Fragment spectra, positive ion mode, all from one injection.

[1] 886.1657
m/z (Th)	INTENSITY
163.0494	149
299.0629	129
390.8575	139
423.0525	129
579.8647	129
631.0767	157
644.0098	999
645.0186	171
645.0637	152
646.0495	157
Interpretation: Best ion formula, uncertain: C29H43N7O17P3S+. A better scan would help confirm this. Observed at 2.9 min.

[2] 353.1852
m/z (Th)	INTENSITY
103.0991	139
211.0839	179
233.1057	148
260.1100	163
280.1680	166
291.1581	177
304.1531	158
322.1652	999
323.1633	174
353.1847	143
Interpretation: C21H25N2O3+; most likely C21H24N2O3 as [M+H]+. No structure assigned. Observed at 3.1 min.

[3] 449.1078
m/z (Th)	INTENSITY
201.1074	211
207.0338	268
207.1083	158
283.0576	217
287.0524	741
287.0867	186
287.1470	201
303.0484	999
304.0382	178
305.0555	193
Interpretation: The ion is C21H21O11+. A better scan would help confirm this. Some main peaks are unassigned, so the spectrum may be mixed. Observed at 3.4 min.

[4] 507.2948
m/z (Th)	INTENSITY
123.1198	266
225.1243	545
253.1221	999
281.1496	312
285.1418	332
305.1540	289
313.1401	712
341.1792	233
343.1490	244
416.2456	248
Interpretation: Best ion formula, uncertain: C28H43O8+. This spectrum alone may not be enough to confirm it. Some main peaks are unassigned, so the spectrum may be mixed. Observed at 3.7 min.

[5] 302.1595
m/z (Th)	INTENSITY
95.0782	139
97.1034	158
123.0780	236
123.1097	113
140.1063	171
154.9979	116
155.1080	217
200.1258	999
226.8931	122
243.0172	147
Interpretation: Mass differences fit C6H10O5 to 140.1063. Fragments with one fitting formula: 155.1080 C9H15O2+. Observed at 3.8 min.

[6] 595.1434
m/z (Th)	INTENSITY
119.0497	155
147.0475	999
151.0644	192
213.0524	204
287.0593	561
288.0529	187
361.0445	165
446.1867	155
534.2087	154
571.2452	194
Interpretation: The ion is C30H27O13+. Some main peaks are unassigned, so the spectrum may be mixed. Observed at 3.9 min.

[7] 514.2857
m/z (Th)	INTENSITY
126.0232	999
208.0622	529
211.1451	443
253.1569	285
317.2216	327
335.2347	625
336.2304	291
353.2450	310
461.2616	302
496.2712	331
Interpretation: Best ion formula, uncertain: C26H44NO7S+. Confidence 0.82. Observed at 3.9 min.
Annotated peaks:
- 126.0232 C2H8NO3S+
- 208.0622 C10H10NO4+
- 253.1569 C18H21O+
- 335.2347 C24H31O+
- 353.2450 C24H33O2+
- 461.2616 C26H39NO4S+•
- 496.2712 C26H42NO6S+
Structure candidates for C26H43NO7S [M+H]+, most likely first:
- 7-oxo-taurodeoxycholate, CC(CCC(=O)NCCS(=O)(=O)O)C1CCC2C3C(=O)CC4CC(O)CCC4(C)C3CC(O)C12C, p=0.14
- other, p=0.86

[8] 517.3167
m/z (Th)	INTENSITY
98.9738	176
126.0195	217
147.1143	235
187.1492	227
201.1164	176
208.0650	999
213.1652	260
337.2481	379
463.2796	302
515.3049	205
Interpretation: The ion is C30H45O7+. A better scan would help confirm this. Some main peaks are unassigned, so the spectrum may be mixed. Observed at 4.2 min.

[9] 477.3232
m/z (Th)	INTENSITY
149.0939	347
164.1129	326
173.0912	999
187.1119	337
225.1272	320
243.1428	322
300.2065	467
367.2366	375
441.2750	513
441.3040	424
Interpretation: Mass differences fit 2 H2O to 441.3040. Observed at 4.3 min.

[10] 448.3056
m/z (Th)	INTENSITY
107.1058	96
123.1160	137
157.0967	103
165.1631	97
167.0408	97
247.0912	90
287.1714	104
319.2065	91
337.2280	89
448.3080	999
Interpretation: Best ion formula, uncertain: C26H42NO5+. Observed at 4.4 min.

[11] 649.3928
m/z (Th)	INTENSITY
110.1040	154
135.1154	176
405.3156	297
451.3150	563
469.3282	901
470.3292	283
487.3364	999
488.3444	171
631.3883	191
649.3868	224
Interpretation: Best ion formula, uncertain: C36H57O10+. Observed at 4.5 min.

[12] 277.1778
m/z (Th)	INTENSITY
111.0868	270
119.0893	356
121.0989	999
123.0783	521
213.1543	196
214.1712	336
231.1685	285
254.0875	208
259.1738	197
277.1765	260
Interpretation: Best ion formula, uncertain: C17H25O3+. A better scan would help confirm this. Some main peaks are unassigned, so the spectrum may be mixed. Observed at 4.5 min.

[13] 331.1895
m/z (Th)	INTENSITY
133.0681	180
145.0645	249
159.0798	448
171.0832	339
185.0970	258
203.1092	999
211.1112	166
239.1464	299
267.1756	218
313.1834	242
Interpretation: The ion is C20H27O4+. A better scan would help confirm this. Observed at 4.6 min.

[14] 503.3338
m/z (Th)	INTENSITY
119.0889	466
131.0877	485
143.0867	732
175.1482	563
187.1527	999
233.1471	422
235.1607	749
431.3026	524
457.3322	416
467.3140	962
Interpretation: Mass differences fit 2 H2O to 467.3140, CH2O2 to 457.3322. Fragments with one fitting formula: 143.0867 C11H11+. Observed at 4.6 min.

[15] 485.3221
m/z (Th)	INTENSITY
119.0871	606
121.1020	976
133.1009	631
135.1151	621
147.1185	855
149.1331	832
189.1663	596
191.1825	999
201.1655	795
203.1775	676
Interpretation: Fragments with one fitting formula: 149.1331 C11H17+, 133.1009 C10H13+, 121.1020 C9H13+. Observed at 4.6 min.

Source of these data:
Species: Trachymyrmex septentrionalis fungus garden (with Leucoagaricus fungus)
Mass spectrometer: maXis
Health: healthy
Setting: North Carolina (colony collection site)
Latitude and longitude as deposited: 34.41 N, 78.98 W
Extract: dichloromethane-methanol 2:1
Method: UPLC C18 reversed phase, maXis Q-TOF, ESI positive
Material: fungus garden
Dataset: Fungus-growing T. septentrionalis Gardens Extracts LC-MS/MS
Tags: Trachymyrmex septentrionalis
